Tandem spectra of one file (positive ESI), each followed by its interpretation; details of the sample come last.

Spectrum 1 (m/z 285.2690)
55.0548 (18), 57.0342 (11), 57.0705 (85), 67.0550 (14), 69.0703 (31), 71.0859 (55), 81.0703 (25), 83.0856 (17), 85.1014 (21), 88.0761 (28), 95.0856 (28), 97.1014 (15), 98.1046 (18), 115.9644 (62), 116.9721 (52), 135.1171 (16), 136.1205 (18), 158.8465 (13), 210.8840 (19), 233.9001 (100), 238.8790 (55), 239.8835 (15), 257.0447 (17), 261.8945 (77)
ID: Small ions: 85.1014 C6H13+, 83.0856 C6H11+, 81.0703 C6H9+, 71.0859 C5H11+, 69.0703 C5H9+, 57.0705 C4H9+, 57.0342 C3H5O+, 55.0548 C4H7+. RT 8.3 min.

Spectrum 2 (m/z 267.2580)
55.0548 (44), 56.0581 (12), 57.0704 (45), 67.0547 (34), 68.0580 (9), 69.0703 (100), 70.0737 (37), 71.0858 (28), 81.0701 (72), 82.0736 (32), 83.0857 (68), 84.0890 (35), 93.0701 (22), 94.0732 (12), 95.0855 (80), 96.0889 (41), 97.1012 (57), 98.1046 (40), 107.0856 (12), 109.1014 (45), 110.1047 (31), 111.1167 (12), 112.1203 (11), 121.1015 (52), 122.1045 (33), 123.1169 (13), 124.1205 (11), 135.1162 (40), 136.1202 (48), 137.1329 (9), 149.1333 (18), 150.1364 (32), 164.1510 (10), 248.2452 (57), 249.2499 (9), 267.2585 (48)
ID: Small ions: 67.0547 C5H7+, 57.0704 C4H9+, 55.0548 C4H7+. RT 8.4 min.

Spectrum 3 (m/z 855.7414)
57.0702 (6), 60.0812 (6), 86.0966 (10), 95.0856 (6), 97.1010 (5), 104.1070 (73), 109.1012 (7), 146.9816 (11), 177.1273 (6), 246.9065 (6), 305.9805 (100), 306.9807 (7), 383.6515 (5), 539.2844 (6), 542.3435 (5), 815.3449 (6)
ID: Small ions: 109.1012 C8H13+, 104.1070 C5H14NO+, 95.0856 C7H11+, 86.0966 C5H12N+, 60.0812 C3H10N+, 57.0702 C4H9+. Commonly read as 104.1070 (choline), though other structures fit. RT 8.9 min.

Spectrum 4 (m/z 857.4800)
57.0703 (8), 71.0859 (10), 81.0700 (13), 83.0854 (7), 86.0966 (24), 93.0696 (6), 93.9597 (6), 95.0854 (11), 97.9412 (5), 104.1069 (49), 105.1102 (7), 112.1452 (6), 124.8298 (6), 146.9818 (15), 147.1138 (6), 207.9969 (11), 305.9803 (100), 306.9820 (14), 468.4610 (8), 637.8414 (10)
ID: Small ions: 104.1069 C5H14NO+, 95.0854 C7H11+, 93.0696 C7H9+, 86.0966 C5H12N+, 83.0854 C6H11+, 81.0700 C6H9+, 71.0859 C5H11+, 57.0703 C4H9+. Commonly read as 104.1069 (choline), 86.0966 (leucine or isoleucine immonium), though other structures fit. RT 9.2 min.

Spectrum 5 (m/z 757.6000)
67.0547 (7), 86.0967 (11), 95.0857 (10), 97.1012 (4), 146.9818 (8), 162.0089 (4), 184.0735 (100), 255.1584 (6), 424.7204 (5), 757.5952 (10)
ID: Small ions: 95.0857 C7H11+, 86.0967 C5H12N+, 67.0547 C5H7+. RT 9.7 min.

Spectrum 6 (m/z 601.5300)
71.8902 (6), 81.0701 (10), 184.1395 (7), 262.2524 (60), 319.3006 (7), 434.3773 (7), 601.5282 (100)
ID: Ion formula probably C36H70N2NaO3+. Another ion of the same compound would help confirm this. Confidence 0.67. RT 9.7 min.
Peak assignments: 81.0701 C6H9+; 262.2524 C18H32N+; 319.3006 C22H39O+; 434.3773 C28H50O3+•; 601.5282 C36H70N2NaO3+ precursor

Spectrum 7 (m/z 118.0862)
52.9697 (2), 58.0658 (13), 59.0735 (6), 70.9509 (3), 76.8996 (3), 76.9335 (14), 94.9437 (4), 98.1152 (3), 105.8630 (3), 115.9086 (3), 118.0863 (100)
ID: Ion formula C5H12NO2+; adduct and structure open. RT 9.9 min.

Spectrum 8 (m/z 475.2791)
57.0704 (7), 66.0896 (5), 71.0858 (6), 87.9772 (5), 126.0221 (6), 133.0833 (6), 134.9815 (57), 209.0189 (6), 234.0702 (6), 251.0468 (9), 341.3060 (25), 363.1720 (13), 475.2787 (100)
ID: [M+Na]+ of C22H45O7P; a weak lead is CCCCCCCCCCCCCCCCCC(=O)OCC(O)COP(=O)(O)OC or something close to it. Confidence 0.52. RT 11.7 min.
Structure candidates for C22H45O7P [M+Na]+, most likely first: CCCCCCCCCCCCCCCCCC(=O)OCC(O)COP(=O)(O)OC, p=0.34; CCCCCCCCCCCCCCCCCC(=O)OC(CO)COP(=O)(O)OC (in silico), p=0.05; something else, p=0.61
Peak assignments: 57.0704 C4H9+; 71.0858 C5H11+; 134.9815 CH5NaO4P+; 209.0189 C4H11NaO6P+; 341.3060 C21H41O3+ (CH4NaO4P lost); 475.2787 C22H45NaO7P+ precursor

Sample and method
Sample origin: Mus musculus
Mass spectrometer: Q Exactive
Preparation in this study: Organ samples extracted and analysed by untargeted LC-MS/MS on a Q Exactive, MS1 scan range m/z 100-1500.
Sex: female
Material: trachea
Title: ABX 3D Mouse Plates 22-28
Accession: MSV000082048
